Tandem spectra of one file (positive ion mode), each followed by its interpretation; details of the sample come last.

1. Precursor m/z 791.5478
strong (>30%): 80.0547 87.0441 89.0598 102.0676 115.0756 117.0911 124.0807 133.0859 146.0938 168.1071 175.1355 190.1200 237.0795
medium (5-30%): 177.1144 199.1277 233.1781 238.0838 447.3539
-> No formula scored well. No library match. Retention 397 s.

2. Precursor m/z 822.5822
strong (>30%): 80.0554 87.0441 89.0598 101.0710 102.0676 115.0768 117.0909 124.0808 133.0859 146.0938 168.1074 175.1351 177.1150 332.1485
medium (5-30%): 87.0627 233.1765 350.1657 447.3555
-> No formula scored well. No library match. Retention 397 s.

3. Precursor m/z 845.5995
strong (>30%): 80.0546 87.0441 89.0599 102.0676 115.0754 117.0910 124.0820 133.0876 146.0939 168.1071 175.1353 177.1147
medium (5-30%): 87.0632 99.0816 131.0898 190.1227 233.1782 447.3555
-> No formula scored well. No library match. Retention 398 s.

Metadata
Organism: Zea mays
MS platform: Q-Exactive
Preparation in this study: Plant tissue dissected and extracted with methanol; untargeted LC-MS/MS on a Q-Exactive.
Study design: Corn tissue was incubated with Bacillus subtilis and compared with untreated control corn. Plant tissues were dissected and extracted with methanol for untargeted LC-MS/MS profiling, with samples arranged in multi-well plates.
Material: corn plant tissue
Extract: methanol
Treatment: untreated control
Study: Corn-Bacillus Interaction V
